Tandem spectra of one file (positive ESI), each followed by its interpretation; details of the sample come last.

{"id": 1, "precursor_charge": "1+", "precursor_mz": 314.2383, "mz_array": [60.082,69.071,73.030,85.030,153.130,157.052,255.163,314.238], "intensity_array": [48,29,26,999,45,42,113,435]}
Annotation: Mass differences fit C3H9N to 255.163. Small ions: 85.030 C4H5O2+. Often a marker: 85.030 (the acylcarnitine marker); isomers are possible. No confident formula. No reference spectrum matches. Elutes at 323 s.

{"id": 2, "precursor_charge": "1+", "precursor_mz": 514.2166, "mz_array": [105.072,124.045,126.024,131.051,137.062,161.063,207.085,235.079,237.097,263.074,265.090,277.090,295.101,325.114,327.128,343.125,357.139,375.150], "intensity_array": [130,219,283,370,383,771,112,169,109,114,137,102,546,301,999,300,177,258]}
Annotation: No confident formula. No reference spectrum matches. Elutes at 329 s.

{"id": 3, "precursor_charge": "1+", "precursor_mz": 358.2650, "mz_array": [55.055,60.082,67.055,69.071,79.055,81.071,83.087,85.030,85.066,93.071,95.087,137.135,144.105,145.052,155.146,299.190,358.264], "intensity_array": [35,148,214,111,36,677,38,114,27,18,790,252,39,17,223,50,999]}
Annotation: Small ions: 85.030 C4H5O2+, 81.071 C6H9+, 69.071 C5H9+, 67.055 C5H7+, 60.082 C3H10N+. No confident formula. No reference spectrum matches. Elutes at 334 s.

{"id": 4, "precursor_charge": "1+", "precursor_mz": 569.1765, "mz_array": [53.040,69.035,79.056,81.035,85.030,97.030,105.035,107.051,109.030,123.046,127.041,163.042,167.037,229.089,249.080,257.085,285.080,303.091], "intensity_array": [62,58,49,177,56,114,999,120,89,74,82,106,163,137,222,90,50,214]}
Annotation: Small ions: 85.030 C4H5O2+, 81.035 C5H5O+, 69.035 C4H5O+, 53.040 C4H5+. No confident formula. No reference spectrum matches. Elutes at 335 s.

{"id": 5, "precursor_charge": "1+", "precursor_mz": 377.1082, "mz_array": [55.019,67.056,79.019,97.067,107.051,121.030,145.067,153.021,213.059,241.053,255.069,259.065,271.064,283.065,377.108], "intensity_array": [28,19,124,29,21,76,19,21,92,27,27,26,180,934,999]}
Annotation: Formula candidates: C19H22ClN2O2S+ 0.14. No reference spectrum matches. Elutes at 342 s.

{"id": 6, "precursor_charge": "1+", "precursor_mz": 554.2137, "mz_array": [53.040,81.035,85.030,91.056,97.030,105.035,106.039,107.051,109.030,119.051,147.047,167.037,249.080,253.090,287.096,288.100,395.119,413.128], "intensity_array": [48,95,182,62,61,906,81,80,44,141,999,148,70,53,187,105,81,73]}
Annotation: Small ions: 85.030 C4H5O2+, 81.035 C5H5O+. No confident formula. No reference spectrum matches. Elutes at 343 s.

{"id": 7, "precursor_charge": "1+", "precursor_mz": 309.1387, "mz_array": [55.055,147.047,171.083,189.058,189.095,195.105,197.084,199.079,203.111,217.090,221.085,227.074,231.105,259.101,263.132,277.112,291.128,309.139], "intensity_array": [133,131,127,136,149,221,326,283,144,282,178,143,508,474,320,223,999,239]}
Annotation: Mass differences fit H2O to 291.128, CH4O to 277.112, CH2O2 to 263.132. Small ions: 55.055 C4H7+. Formula candidates: C13H25O6S+ 0.33. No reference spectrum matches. Elutes at 347 s.

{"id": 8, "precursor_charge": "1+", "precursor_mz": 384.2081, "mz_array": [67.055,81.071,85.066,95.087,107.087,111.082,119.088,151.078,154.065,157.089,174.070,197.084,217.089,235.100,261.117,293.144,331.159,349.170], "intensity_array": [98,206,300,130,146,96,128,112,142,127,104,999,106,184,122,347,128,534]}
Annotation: Mass differences fit H2O + NH3 to 349.170, C3H9NO2 to 293.144. Small ions: 85.066 C5H9O+, 67.055 C5H7+. Formula candidates: C22H27FN3O2+ 0.21. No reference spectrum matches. Elutes at 351 s.

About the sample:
Species: Mus musculus
Instrument: Q Exactive
Study: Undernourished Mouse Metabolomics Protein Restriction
